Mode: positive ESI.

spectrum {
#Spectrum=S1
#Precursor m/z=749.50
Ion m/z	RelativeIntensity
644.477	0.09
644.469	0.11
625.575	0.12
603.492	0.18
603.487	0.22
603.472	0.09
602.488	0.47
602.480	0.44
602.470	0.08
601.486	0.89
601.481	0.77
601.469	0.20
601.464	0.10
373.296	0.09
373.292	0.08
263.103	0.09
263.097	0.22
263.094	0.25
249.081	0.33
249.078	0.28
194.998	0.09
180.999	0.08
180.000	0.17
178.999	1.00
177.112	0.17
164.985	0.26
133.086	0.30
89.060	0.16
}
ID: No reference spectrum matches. No formula scored well. Fragments with one fitting formula: 89.060 C4H9O2+. Commonly read as 89.060 (polyethylene glycol unit), though other structures fit. tR 14.4 min.

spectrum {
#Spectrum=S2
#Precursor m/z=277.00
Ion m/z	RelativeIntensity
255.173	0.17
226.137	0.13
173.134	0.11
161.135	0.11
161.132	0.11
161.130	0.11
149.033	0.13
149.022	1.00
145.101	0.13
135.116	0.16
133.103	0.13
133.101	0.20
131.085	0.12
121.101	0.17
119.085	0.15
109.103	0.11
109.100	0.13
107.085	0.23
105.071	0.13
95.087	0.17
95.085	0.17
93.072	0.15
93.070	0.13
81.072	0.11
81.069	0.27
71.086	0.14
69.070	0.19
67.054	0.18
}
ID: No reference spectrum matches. No formula scored well. Fragments with one fitting formula: 93.070 C7H9+, 71.086 C5H11+, 69.070 C5H9+. tR 14.4 min.

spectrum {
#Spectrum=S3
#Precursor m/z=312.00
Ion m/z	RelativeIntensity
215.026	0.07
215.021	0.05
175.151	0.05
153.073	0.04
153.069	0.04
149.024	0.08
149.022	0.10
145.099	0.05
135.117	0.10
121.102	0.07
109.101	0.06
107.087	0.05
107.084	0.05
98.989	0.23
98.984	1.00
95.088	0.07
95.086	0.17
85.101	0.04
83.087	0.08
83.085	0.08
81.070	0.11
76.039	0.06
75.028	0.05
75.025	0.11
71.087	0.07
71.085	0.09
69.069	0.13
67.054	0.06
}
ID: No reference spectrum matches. No formula scored well. Fragments with one fitting formula: 109.101 C8H13+, 95.086 C7H11+, 83.085 C6H11+, 81.070 C6H9+. tR 14.4 min.

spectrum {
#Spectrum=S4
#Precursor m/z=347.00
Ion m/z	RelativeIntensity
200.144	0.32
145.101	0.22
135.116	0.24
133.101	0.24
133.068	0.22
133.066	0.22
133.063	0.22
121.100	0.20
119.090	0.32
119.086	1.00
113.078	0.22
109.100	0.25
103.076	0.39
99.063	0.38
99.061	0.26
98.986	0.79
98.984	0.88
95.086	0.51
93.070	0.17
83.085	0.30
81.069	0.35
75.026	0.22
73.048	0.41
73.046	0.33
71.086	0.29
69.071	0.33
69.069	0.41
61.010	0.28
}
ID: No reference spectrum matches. No formula scored well. Fragments with one fitting formula: 119.086 C9H11+, 95.086 C7H11+, 93.070 C7H9+, 83.085 C6H11+, 71.086 C5H11+. tR 14.4 min.

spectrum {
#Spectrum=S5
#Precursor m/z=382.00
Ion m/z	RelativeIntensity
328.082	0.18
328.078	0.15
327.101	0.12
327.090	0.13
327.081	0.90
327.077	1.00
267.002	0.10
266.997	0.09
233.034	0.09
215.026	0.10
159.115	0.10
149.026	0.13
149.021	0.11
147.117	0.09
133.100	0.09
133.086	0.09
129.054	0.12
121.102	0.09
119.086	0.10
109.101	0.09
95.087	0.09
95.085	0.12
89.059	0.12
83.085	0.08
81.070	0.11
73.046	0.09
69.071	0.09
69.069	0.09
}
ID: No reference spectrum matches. No formula scored well. Fragments with one fitting formula: 147.117 C11H15+, 119.086 C9H11+, 109.101 C8H13+, 83.085 C6H11+, 81.070 C6H9+. tR 14.4 min.

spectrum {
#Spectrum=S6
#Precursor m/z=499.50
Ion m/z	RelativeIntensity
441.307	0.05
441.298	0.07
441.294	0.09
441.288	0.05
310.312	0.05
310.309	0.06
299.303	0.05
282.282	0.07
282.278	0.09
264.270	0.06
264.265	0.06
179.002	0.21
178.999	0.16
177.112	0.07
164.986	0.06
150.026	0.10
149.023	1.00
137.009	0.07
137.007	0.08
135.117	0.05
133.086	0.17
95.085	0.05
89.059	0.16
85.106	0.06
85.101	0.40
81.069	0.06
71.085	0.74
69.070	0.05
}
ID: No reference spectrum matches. No formula scored well. Fragments with one fitting formula: 149.023 C8H5O3+, 85.101 C6H13+, 69.070 C5H9+. Commonly read as 149.023 (phthalate), though other structures fit. tR 14.4 min.

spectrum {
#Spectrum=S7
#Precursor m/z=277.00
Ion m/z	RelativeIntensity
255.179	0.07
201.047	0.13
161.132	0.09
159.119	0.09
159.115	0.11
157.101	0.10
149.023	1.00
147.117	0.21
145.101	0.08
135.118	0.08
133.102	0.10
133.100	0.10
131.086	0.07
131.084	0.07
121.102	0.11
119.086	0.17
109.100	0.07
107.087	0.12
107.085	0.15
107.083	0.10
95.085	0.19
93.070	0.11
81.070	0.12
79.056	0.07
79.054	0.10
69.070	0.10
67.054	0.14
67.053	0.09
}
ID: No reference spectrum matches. No formula scored well. Fragments with one fitting formula: 149.023 C8H5O3+, 93.070 C7H9+, 79.054 C6H7+, 69.070 C5H9+, 67.054 C5H7+. Commonly read as 149.023 (phthalate), though other structures fit. tR 14.4 min.

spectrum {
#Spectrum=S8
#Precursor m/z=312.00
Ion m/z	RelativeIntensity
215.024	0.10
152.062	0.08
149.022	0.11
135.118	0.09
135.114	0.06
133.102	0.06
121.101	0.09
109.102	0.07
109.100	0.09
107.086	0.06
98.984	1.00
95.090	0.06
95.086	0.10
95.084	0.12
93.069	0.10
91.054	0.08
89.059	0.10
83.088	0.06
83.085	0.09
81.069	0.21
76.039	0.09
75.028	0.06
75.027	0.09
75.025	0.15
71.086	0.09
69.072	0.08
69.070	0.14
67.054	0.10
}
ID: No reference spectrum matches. No formula scored well. Fragments with one fitting formula: 95.086 C7H11+, 91.054 C7H7+, 83.085 C6H11+, 71.086 C5H11+, 69.070 C5H9+. tR 14.4 min.

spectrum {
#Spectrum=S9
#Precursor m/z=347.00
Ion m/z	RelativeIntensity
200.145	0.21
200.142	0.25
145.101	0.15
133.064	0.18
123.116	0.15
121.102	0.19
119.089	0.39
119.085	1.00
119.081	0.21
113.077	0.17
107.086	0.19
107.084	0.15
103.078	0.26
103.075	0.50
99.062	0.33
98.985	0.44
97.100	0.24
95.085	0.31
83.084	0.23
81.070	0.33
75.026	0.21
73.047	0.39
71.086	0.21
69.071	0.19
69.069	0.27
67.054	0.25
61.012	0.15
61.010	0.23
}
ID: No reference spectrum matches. No formula scored well. Fragments with one fitting formula: 119.081 C4H11N2O2+, 81.070 C6H9+, 71.086 C5H11+. tR 14.4 min.

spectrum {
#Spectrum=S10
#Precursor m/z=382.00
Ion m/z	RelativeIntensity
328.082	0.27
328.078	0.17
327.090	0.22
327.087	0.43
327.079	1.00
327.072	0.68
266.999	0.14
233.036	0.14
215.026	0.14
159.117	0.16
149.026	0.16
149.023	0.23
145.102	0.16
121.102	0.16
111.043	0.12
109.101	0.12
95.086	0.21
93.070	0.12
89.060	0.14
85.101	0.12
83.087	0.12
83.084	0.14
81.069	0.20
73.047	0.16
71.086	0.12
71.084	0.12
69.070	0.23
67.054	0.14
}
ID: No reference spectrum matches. No formula scored well. Fragments with one fitting formula: 149.023 C8H5O3+, 109.101 C8H13+, 95.086 C7H11+, 93.070 C7H9+, 89.060 C4H9O2+, 85.101 C6H13+, 71.086 C5H11+, 69.070 C5H9+, 67.054 C5H7+. Commonly read as 149.023 (phthalate), though other structures fit. tR 14.4 min.

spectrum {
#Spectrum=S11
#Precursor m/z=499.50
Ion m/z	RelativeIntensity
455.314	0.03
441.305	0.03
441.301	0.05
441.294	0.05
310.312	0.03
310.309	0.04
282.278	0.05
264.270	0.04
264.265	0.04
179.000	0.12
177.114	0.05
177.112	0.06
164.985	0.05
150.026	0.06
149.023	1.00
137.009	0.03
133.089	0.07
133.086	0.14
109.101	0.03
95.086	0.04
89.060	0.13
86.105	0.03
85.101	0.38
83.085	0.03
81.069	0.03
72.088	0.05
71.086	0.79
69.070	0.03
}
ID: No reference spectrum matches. No formula scored well. Fragments with one fitting formula: 149.023 C8H5O3+, 89.060 C4H9O2+, 85.101 C6H13+, 71.086 C5H11+. Commonly read as 149.023 (phthalate), though other structures fit. tR 14.4 min.

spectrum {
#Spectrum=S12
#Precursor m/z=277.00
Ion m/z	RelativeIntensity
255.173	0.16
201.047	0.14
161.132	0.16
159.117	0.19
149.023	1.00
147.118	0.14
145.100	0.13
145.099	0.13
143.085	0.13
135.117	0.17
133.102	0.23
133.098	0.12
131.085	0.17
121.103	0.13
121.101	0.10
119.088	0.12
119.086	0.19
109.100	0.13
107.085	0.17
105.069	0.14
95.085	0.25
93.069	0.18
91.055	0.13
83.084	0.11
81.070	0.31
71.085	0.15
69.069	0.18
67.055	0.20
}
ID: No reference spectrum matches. No formula scored well. Fragments with one fitting formula: 149.023 C8H5O3+. Commonly read as 149.023 (phthalate), though other structures fit. tR 14.4 min.

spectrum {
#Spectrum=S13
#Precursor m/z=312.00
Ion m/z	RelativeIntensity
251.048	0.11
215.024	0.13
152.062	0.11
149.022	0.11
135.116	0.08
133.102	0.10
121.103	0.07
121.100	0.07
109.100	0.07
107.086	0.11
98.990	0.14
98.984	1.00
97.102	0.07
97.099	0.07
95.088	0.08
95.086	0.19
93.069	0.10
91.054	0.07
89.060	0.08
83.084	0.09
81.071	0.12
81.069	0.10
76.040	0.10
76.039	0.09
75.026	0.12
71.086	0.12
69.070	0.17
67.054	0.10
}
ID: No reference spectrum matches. No formula scored well. Fragments with one fitting formula: 95.086 C7H11+, 91.054 C7H7+, 89.060 C4H9O2+, 71.086 C5H11+, 69.070 C5H9+, 67.054 C5H7+. tR 14.4 min.

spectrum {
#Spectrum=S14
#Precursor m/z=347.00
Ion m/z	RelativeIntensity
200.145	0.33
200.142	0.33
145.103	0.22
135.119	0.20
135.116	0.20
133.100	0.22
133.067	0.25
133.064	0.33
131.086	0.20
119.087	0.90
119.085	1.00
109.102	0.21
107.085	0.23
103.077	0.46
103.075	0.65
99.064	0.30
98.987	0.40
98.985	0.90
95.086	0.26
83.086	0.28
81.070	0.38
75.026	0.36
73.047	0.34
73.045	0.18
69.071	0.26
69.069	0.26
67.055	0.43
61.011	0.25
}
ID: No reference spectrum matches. No formula scored well. Fragments with one fitting formula: 131.086 C10H11+, 95.086 C7H11+, 81.070 C6H9+. tR 14.4 min.

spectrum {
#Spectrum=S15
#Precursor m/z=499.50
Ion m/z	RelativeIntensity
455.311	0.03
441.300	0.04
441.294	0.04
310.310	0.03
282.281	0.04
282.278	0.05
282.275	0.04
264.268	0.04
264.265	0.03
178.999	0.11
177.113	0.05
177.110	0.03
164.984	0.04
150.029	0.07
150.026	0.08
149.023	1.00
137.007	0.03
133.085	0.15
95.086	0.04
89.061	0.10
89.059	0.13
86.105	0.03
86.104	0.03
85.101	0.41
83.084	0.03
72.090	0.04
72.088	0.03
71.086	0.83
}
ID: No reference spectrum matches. No formula scored well. Fragments with one fitting formula: 149.023 C8H5O3+, 85.101 C6H13+, 71.086 C5H11+. Commonly read as 149.023 (phthalate), though other structures fit. tR 14.4 min.

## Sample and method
Organism listed for the study: Water
This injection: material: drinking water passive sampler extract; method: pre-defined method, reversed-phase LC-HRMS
